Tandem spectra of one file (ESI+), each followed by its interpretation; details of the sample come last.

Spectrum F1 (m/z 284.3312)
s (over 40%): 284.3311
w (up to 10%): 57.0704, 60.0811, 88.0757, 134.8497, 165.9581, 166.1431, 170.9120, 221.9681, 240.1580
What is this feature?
Composition C19H42N+; not identified further. Elutes at 350 s.

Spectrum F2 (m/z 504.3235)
s (over 40%): 375.1722 [C21H28O4P+], 431.2350 [C25H36O4P+ loss of C4H11N]
m (10 to 40%): 57.0704 [C4H9+], 263.0468 [C13H12O4P+], 319.1096 [C17H20O4P+], 376.1759, 487.2974 [C29H44O4P+ loss of NH3]
w (up to 10%): 69.0702, 95.0857, 432.2390, 488.3021
Annotation?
Tentatively CC(C)(C)c1cc2c(c(C(C)(C)C)c1)OP(=O)(O)Oc1c(cc(C(C)(C)C)cc1C(C)(C)C)C2 (C29H43O4P, [M+NH4]+). (p = 0.60). Elutes at 353 s.
Possible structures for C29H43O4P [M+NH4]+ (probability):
60% CC(C)(C)c1cc2c(c(C(C)(C)C)c1)OP(=O)(O)Oc1c(cc(C(C)(C)C)cc1C(C)(C)C)C2
40% something else

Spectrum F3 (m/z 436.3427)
s (over 40%): 149.0236 [C8H5O3+]
m (10 to 40%): 57.0704 [C4H9+], 71.0859 [C5H11+], 167.0341 [C8H7O4+]
w (up to 10%): 81.0187, 83.0857 [C6H11+], 95.0856 [C7H11+], 97.1013, 150.0269
Annotation?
Ion C26H46NO4+, likely [M+NH4]+ of C26H42O4; structure open. Likely class: Benzene and substituted derivatives. (p = 0.89). Elutes at 356 s.
Possible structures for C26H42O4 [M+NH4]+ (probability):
11% Dinonyl phthalate, CCCCCCCCCOC(=O)c1ccccc1C(=O)OCCCCCCCCC
5% Octyl decyl phthalate, CCCCCCCCCCOC(=O)c1ccccc1C(=O)OCCCCCCCC
4% 1-O-heptyl 2-O-undecyl benzene-1,2-dicarboxylate, CCCCCCCCCCCOC(=O)c1ccccc1C(=O)OCCCCCCC
3% bis(2-ethylheptyl) benzene-1,2-dicarboxylate, CCCCCC(CC)COC(=O)c1ccccc1C(=O)OCC(CC)CCCCC
77% something else

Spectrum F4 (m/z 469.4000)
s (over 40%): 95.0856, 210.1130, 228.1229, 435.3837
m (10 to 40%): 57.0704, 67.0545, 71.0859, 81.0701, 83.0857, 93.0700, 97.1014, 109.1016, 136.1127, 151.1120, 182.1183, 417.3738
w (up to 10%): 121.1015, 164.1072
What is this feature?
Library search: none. No formula scored well. Fragments with one fitting formula: 164.1072 C10H14NO+, 151.1120 C10H15O+, 136.1127 C9H14N+, 121.1015 C9H13+, 109.1016 C8H13+, 97.1014 C7H13+, 95.0856 C7H11+, 93.0700 C7H9+, 83.0857 C6H11+, 81.0701 C6H9+, 71.0859 C5H11+, 67.0545 C5H7+, 57.0704 C4H9+. Elutes at 356 s.

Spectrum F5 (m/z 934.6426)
s (over 40%): 83.0493 [C5H7O+], 149.0600 [C9H9O2+], 163.1118 [C11H15O+], 219.1745 [C15H23O+], 415.1751 [C23H27O7+]
m (10 to 40%): 107.0493 [C7H7O+], 164.1154, 220.1773, 416.1794, 471.2377 [C27H35O7+], 527.3019 [C31H43O7+]
w (up to 10%): 159.0808 [C11H11O+], 205.1227 [C13H17O2+], 249.1127, 267.1227 [C14H19O5+], 472.2411, 528.3060
Best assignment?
Tentatively CC(C)(C)c1cc(CCC(=O)OCC(CO)(COC(=O)CCc2cc(C(C)(C)C)c(O)c(C(C)(C)C)c2)COC(=O)CCc2cc(C(C)(C)C)c(O)c(C(C)(C)C)c2)cc(C(C)(C)C)c1O (C56H84O10, [M+NH4]+). Likely class: Benzene and substituted derivatives. (p = 0.67). Elutes at 359 s.
Possible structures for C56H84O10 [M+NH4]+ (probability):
67% CC(C)(C)c1cc(CCC(=O)OCC(CO)(COC(=O)CCc2cc(C(C)(C)C)c(O)c(C(C)(C)C)c2)COC(=O)CCc2cc(C(C)(C)C)c(O)c(C(C)(C)C)c2)cc(C(C)(C)C)c1O
33% something else

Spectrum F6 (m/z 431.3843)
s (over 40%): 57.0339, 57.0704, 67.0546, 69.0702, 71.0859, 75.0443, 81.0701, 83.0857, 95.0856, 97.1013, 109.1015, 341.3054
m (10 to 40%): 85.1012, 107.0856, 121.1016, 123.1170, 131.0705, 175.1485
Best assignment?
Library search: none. Candidate ion formulas, none certain: C24H51N2O4+, score 0.70. If C24H51N2O4+: assigned ions: 341.3054 C21H41O3+, 175.1485 C13H19+, 131.0705 C6H11O3+, 123.1170 C9H15+, 121.1016 C9H13+, 109.1015 C8H13+, 107.0856 C8H11+, 97.1013 C7H13+, 95.0856 C7H11+, 85.1012 C6H13+, 83.0857 C6H11+, 81.0701 C6H9+, 75.0443 C3H7O2+, 71.0859 C5H11+, 69.0702 C5H9+, 67.0546 C5H7+, 57.0704 C4H9+, 57.0339 C3H5O+. Elutes at 345 s.

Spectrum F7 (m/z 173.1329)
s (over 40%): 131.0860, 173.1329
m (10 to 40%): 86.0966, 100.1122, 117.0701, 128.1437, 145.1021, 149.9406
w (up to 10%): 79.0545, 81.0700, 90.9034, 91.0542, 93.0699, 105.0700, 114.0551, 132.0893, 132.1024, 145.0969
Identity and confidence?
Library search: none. No formula scored well. Neutral losses: C2H4 to 145.1021, C3H6 to 131.0860, C4H8 to 117.0701, C5H8 to 105.0700. Fragments with one fitting formula: 131.0860 C10H11+, 117.0701 C9H9+, 105.0700 C8H9+, 91.0542 C7H7+, 79.0545 C6H7+. Commonly read as 91.0542 (benzyl or tropylium), though other structures fit. Elutes at 346 s.

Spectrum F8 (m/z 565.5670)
s (over 40%): 282.2793 [C18H36NO+], 310.3108 [C20H40NO+]
m (10 to 40%): 281.2953 [C18H37N2+], 283.2829, 299.3060 [C18H39N2O+], 309.3265 [C20H41N2+], 311.3139, 327.3368 [C20H43N2O+]
w (up to 10%): 300.3096, 328.3407, 565.5672 [C36H73N2O2+ precursor]
What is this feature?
Likely N-[2-(hexadecanoylamino)ethyl]octadecanamide, CCCCCCCCCCCCCCCCCC(=O)NCCNC(=O)CCCCCCCCCCCCCCC or a close isomer (C36H72N2O2, [M+H]+). Likely class: Fatty Acyls. (p = 0.73). Elutes at 364 s.
Possible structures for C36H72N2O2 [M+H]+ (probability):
73% N-[2-(hexadecanoylamino)ethyl]octadecanamide, CCCCCCCCCCCCCCCCCC(=O)NCCNC(=O)CCCCCCCCCCCCCCC
27% something else

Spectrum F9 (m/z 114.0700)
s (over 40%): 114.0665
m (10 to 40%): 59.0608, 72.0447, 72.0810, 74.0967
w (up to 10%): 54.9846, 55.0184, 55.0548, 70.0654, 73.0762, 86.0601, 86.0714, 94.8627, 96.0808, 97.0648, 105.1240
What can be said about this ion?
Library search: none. No formula scored well. Fragments with one fitting formula: 55.0548 C4H7+, 55.0184 C3H3O+. Elutes at 360 s.

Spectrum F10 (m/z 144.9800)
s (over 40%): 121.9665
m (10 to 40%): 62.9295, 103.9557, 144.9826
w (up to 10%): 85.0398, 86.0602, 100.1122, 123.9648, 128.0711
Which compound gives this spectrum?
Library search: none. No formula scored well. Elutes at 364 s.

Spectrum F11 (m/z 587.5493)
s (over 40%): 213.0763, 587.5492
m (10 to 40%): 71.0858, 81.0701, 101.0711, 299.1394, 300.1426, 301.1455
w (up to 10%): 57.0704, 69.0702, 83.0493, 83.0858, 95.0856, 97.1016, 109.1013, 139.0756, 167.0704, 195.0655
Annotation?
Composition C36H72N2NaO2+; not identified further. This ion alone may not settle the call. Elutes at 362 s.

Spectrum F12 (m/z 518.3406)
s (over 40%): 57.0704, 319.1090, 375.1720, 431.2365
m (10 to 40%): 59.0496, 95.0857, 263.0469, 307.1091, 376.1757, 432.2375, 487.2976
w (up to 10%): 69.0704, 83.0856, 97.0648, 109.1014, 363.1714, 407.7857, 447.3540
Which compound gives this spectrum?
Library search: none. Candidate ion formulas, none certain: C30H49NO4P+, score 0.56. The first would be C30H48NO4P as [M+H]+. If C30H49NO4P+: main product ions: 487.2976 C29H44O4P+, 431.2365 C25H36O4P+, 375.1720 C21H28O4P+, 363.1714 C20H28O4P+, 319.1090 C17H20O4P+, 307.1091 C16H20O4P+, 263.0469 C13H12O4P+, 109.1014 C8H13+, 97.0648 C6H9O+, 95.0857 C7H11+, 83.0856 C6H11+, 69.0704 C5H9+, 59.0496 C3H7O+, 57.0704 C4H9+. Elutes at 365 s.

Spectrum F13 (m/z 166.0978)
s (over 40%): 124.0874 [C6H10N3+ loss of C2H2O], 125.0826, 149.0712 [C8H9N2O+ loss of NH3], 166.0978 [C8H12N3O+ precursor]
m (10 to 40%): 120.0810, 125.0714 [C6H9N2O+ loss of C2H3N], 126.0666 [C5H8N3O+ loss of C3H4], 150.0664 [C7H8N3O+ loss of CH4]
w (up to 10%): 83.0605 [C4H7N2+ loss of C4H5NO], 84.0446 [C4H6NO+ loss of C4H6N2], 85.0398 [C3H5N2O+ loss of C5H7N], 107.0606 [C6H7N2+ loss of C2H5NO], 121.0766 [C7H9N2+ loss of CH3NO], 126.0553, 142.9669, 148.0762, 148.0874 [C8H10N3+ loss of H2O], 150.0555
Which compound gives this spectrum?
Composition C8H12N3O+; not identified further. (p = 0.96). Elutes at 355 s.

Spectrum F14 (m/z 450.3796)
s (over 40%): 57.0340 [C3H5O+], 57.0704 [C4H9+], 71.0858 [C5H11+], 75.0443 [C3H7O2+], 95.0856 [C7H11+], 341.3051 [C21H41O3+], 415.3420 [C24H47O5+ loss of H2O + NH3]
m (10 to 40%): 69.0702 [C5H9+], 81.0701 [C6H9+], 83.0857 [C6H11+], 85.1013 [C6H13+], 97.1013 [C7H13+], 109.1014 [C8H13+], 131.0707 [C6H11O3+], 267.2684, 283.2632, 342.3088, 416.3451
Best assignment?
Tentatively 3-(2,3-Dihydroxypropoxy)-2-hydroxypropyl stearate, CCCCCCCCCCCCCCCCCC(=O)OCC(O)COCC(O)CO or a related isomer (C24H48O6, [M+NH4]+). Likely class: Glycerolipids. (p = 0.53). Elutes at 347 s.
Possible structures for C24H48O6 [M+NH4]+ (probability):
53% 3-(2,3-Dihydroxypropoxy)-2-hydroxypropyl stearate, CCCCCCCCCCCCCCCCCC(=O)OCC(O)COCC(O)CO
9% CCCCCCCCCCCCCCCCCC(=O)OC(CO)COCC(O)CO
5% CC(C)CCCCCCCCCCCCCCC(=O)OCC(O)COCC(O)CO
3% [2-(2,3-dihydroxypropoxy)-3-hydroxypropyl] octadecanoate, CCCCCCCCCCCCCCCCCC(=O)OCC(CO)OCC(O)CO
30% something else

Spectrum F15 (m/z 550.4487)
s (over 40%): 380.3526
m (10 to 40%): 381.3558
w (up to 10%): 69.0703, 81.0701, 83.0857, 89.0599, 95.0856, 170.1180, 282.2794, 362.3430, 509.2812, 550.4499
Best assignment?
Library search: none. Candidate ion formulas, none certain: C33H60NO5+, score 0.12. Fragments with one fitting formula: 95.0856 C7H11+. Elutes at 356 s.

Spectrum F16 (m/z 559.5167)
s (over 40%): 559.5180 [C34H68N2NaO2+ precursor]
m (10 to 40%): 95.0856 [C7H11+], 111.0443 [C6H7O2+]
w (up to 10%): 57.0703 [C4H9+], 67.0546 [C5H7+], 69.0339 [C4H5O+], 71.0859 [C5H11+], 83.0856 [C6H11+], 109.1012 [C8H13+], 119.0859 [C9H11+], 123.1170 [C9H15+], 129.0551, 141.0913 [C8H13O2+], 221.2623, 225.8395, 385.2960, 417.2177, 472.5526
What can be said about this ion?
Tentatively N-[2-(hexadecanoylamino)ethyl]hexadecanamide, CCCCCCCCCCCCCCCC(=O)NCCNC(=O)CCCCCCCCCCCCCCC or a related isomer (C34H68N2O2, [M+Na]+). Likely class: Fatty Acyls. This ion alone may not settle the call. (p = 0.60). Elutes at 351 s.

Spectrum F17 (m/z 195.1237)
s (over 40%): 89.0598, 136.0874 [C7H10N3+ loss of C2H5NO], 153.0773 [C6H9N4O+ loss of C3H6]
m (10 to 40%): 113.9639, 136.0514 [C6H6N3O+ loss of C3H9N], 137.0713 [C7H9N2O+ loss of C2H6N2], 150.1027 [C8H12N3+ loss of CH3NO], 154.0617, 154.0977 [C7H12N3O+ loss of C2H3N], 178.0980 [C9H12N3O+ loss of NH3], 195.1239 [C9H15N4O+ precursor]
w (up to 10%): 96.0446 [C5H6NO+ loss of C4H9N3], 109.0760 [C6H9N2+ loss of C3H6N2O], 148.9770, 153.0662, 153.1134 [C7H13N4+ loss of C2H2O], 154.0726, 177.0773
Annotation?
Best ion formula, uncertain: C9H15N4O+. This spectrum alone may not be enough to confirm it. (p = 0.62). Elutes at 365 s.
Possible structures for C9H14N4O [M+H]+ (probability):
10% N#CCCN(CCC#N)CCC(N)=O (in silico)
90% something else

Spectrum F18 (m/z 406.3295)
s (over 40%): 360.3239 [C22H43NNaO+ loss of CH2O2], 406.3296 [C23H45NNaO3+ precursor]
m (10 to 40%): 71.0858 [C5H11+], 81.0701 [C6H9+], 83.0857 [C6H11+], 95.0856 [C7H11+], 125.0602 [C7H9O2+], 361.2742, 361.3276, 389.3421
w (up to 10%): 57.0703 [C4H9+], 69.0702 [C5H9+], 81.0187, 99.0441 [C5H7O2+], 109.1013 [C8H13+], 123.1172 [C9H15+], 165.0911 [C10H13O2+], 283.2629 [C18H35O2+]
Annotation?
Best ion formula, uncertain: C23H45NNaO3+. (p = 0.68). Elutes at 348 s.
Possible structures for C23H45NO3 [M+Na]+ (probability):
25% Serinolamide A, CCCCCCCCCCCCCC=CCCC(=O)N(C)C(CO)COC
75% something else

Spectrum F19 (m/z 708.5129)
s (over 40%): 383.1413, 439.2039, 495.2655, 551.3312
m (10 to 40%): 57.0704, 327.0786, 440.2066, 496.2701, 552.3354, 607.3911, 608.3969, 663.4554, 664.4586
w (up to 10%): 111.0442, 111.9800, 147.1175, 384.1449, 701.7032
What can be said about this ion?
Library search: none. No formula scored well. Neutral losses: C2H7N to 663.4554. Fragments with one fitting formula: 147.1175 C11H15+, 57.0704 C4H9+. Elutes at 355 s.

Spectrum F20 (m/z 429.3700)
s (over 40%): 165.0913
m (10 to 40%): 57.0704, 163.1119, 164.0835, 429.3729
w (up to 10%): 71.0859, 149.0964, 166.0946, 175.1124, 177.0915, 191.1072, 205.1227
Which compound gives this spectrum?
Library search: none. Candidate ion formulas, none certain: C24H49N2O4+, score 0.23. Fragments with one fitting formula: 165.0913 C10H13O2+, 163.1119 C11H15O+, 149.0964 C10H13O+, 71.0859 C5H11+, 57.0704 C4H9+. Elutes at 362 s.

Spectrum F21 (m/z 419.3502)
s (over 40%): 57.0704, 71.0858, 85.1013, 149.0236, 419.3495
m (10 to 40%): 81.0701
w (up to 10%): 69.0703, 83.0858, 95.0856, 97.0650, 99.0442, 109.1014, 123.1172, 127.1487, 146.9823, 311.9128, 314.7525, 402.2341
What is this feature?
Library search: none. No formula scored well. Fragments with one fitting formula: 109.1014 C8H13+, 95.0856 C7H11+, 85.1013 C6H13+, 83.0858 C6H11+, 81.0701 C6H9+, 71.0858 C5H11+, 57.0704 C4H9+. Elutes at 362 s.

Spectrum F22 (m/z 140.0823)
s (over 40%): 140.0823 [C6H10N3O+ precursor]
m (10 to 40%): 56.0500 [C3H6N+ loss of C3H4N2O], 99.0554 [C4H7N2O+ loss of C2H3N], 99.0918, 116.9721
w (up to 10%): 50.9625, 59.0610 [C2H7N2+ loss of C4H3NO], 70.0655 [C4H8N+ loss of C2H2N2O], 74.0968, 95.0604 [C5H7N2+ loss of CH3NO], 97.0648, 98.0715 [C4H8N3+ loss of C2H2O], 98.0966, 100.0507 [C3H6N3O+ loss of C3H4], 122.0715 [C6H8N3+ loss of H2O]
What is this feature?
Best ion formula, uncertain: C6H10N3O+. (p = 0.73). Elutes at 365 s.

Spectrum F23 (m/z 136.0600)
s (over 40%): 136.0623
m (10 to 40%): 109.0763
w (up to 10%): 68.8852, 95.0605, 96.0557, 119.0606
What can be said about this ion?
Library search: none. No formula scored well. Elutes at 360 s.

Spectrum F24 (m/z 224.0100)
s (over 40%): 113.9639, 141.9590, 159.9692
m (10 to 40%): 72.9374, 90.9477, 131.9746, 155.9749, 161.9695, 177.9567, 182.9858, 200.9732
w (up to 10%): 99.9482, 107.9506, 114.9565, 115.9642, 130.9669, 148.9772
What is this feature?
Likely inorganic or metal-containing ion. (p = 0.80). Elutes at 364 s.

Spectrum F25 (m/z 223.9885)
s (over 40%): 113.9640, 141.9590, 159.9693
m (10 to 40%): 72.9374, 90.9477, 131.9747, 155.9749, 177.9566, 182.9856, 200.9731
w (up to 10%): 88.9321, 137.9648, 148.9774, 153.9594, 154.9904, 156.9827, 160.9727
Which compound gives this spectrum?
Likely inorganic or metal-containing ion. (p = 0.80). Elutes at 361 s.

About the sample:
Sample origin: Mus musculus
Acquired on: Q Exactive
Run details: time: 10 weeks; material: blood plasma
Study: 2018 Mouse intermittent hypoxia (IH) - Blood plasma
Tags: intermittent hypoxia, Blood plasma
